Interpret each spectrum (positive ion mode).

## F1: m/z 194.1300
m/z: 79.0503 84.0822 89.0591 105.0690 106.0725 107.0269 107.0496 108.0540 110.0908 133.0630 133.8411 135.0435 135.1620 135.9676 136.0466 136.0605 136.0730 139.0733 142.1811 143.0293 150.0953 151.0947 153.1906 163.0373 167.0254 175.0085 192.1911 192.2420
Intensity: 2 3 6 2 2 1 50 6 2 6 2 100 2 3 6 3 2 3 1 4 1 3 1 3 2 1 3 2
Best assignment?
Best ion formula, uncertain: C10H16N3O+. RT = 4.6 min

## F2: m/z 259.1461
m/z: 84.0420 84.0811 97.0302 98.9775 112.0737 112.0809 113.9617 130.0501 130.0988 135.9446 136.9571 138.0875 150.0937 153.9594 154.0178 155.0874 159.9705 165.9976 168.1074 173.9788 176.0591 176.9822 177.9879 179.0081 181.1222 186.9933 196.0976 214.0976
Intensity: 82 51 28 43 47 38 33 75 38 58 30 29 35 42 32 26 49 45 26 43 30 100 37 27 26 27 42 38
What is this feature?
Low-mass fragments fit 97.0302 C5H5O2+, 84.0811 C5H10N+. RT = 4.7 min

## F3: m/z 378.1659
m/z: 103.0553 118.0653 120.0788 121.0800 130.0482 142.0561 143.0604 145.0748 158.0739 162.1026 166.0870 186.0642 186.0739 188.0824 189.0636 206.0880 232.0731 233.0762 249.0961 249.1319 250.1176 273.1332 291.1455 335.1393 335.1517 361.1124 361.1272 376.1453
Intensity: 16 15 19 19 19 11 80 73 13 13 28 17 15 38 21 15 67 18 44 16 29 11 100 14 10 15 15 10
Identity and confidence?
Ranked ion formulas (unconfirmed): C14H30NNaO7P+, score 0.17. RT = 4.9 min

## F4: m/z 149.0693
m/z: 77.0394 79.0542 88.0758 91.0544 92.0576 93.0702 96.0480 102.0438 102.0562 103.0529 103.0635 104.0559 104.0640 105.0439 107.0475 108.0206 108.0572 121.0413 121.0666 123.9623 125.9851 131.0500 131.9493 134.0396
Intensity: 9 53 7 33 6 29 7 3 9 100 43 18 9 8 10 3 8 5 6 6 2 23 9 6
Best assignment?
Mass differences fit CH2O2 to 103.0635. Low-mass fragments fit 102.0562 C4H8NO2+, 88.0758 C4H10NO+. RT = 4.9 min

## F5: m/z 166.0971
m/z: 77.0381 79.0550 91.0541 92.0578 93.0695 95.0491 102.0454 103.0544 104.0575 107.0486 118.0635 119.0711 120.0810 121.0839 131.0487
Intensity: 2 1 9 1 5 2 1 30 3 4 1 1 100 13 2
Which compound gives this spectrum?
Ion C8H12N3O+, likely [M+H]+ of C8H11N3O; structure open. RT = 4.9 min

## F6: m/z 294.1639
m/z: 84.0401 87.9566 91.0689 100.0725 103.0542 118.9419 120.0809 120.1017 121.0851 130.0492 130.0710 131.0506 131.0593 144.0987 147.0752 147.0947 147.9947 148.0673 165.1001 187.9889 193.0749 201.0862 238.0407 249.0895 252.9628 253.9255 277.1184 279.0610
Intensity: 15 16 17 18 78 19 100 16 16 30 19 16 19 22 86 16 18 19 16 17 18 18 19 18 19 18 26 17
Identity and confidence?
Best ion formula, uncertain: C18H20N3O+. A better scan would help confirm this. Some main peaks are unassigned, so the spectrum may be mixed. RT = 5.0 min

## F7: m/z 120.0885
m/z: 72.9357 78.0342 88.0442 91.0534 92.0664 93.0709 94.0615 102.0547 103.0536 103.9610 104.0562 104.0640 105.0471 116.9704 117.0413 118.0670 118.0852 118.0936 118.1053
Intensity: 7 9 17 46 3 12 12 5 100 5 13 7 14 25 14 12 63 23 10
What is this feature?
No annotation. RT = 5.0 min

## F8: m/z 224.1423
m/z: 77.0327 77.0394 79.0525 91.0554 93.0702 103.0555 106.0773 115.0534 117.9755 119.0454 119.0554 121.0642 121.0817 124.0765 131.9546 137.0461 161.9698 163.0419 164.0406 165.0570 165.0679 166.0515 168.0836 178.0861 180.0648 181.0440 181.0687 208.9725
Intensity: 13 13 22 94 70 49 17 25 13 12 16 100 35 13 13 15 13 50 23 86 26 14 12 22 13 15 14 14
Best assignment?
Mass differences fit C3H9N to 165.0679. RT = 5.1 min

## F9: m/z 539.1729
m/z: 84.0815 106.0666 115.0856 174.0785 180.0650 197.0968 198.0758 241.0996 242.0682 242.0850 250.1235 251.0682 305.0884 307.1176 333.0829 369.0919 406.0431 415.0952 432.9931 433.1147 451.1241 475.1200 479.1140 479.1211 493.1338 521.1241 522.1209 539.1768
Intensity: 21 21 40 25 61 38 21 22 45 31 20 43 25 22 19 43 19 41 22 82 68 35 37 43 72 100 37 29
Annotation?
Low-mass fragments fit 115.0856 C5H11N2O+, 84.0815 C5H10N+. RT = 5.4 min

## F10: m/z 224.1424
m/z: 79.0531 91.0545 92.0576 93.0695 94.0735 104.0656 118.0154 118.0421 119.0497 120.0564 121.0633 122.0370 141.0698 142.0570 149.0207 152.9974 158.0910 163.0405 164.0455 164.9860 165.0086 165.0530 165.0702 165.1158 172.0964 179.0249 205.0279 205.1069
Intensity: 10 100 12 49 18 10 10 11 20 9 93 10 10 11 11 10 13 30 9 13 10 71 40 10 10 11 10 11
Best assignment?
Ranked ion formulas (unconfirmed): C11H18N3O2+, score 0.24. RT = 5.5 min

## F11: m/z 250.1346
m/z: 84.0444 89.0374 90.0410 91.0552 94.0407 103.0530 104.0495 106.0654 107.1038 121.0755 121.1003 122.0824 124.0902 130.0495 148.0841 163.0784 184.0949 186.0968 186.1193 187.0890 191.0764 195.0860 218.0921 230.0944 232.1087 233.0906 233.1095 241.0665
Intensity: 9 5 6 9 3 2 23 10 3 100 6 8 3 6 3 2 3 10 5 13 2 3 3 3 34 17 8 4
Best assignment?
Tentatively epinastine, NC1=NCC2c3ccccc3Cc3ccccc3N12 (C16H15N3, [M+H]+). A better scan would help confirm this. RT = 5.6 min.
Possible structures for C16H15N3 [M+H]+ (probability): epinastine, NC1=NCC2c3ccccc3Cc3ccccc3N12 0.52; 2-(2-methylphenyl)-1h-indole-6-carboximidamide, Cc1ccccc1-c1cc2ccc(C(=N)N)cc2[nH]1 0.04; other 0.44
Fragment ions: 121.0755 = C7H9N2+ loss of C9H7N; 106.0654 = C7H8N+ loss of C9H8N2; 104.0495 = C7H6N+ loss of C9H10N2; 91.0552 = C7H7+ loss of C9H9N3; 89.0374 = C7H5+ loss of C9H11N3

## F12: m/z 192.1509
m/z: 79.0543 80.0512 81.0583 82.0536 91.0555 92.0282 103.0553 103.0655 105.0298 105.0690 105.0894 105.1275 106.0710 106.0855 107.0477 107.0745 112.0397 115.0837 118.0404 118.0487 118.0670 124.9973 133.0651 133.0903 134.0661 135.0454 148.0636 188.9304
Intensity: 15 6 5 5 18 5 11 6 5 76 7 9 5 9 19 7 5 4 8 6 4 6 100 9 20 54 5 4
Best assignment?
Low-mass fragments fit 80.0512 C5H6N+. RT = 5.9 min

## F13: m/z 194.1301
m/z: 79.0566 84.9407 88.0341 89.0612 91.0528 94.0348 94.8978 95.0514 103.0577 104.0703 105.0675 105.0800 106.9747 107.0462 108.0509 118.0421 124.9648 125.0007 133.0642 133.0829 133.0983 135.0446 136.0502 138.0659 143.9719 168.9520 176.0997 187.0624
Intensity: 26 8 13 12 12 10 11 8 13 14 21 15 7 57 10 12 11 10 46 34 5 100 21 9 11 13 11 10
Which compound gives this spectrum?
Best ion formula, uncertain: C10H16N3O+. The call may need more than this one scan. Some main peaks are unassigned, so the spectrum may be mixed. RT = 6.3 min

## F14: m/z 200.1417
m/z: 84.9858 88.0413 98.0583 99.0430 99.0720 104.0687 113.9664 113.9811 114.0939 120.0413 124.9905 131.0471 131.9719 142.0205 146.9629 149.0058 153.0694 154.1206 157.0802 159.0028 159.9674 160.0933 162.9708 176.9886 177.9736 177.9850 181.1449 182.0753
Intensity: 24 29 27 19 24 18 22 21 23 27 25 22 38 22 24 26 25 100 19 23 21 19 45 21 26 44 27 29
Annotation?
Low-mass fragments fit 88.0413 C3H6NO2+. RT = 6.3 min

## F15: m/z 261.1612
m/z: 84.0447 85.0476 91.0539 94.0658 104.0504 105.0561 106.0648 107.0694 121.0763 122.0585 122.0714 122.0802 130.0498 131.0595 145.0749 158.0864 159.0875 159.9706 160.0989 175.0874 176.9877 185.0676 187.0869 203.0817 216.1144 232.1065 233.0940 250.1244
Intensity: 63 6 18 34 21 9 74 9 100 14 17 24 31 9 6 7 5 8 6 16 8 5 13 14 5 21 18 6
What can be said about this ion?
Best ion formula, uncertain: C15H21N2O2+. RT = 6.4 min.
Fragment ions: 203.0817 = C11H11N2O2+ loss of C4H10; 187.0869 = C11H11N2O+ loss of C4H10O; 175.0874 = C10H11N2O+ loss of C5H10O; 145.0749 = C9H9N2+ loss of C6H12O2; 131.0595 = C8H7N2+ loss of C7H14O2; 122.0585 = C7H8NO+ loss of C8H13NO; 121.0763 = C7H9N2+ loss of C8H12O2; 106.0648 = C7H8N+ loss of C8H13NO2; 104.0504 = C7H6N+ loss of C8H15NO2; 94.0658 = C6H8N+ loss of C9H13NO2; 91.0539 = C7H7+ loss of C8H14N2O2; 84.0447 = C4H6NO+ loss of C11H15NO
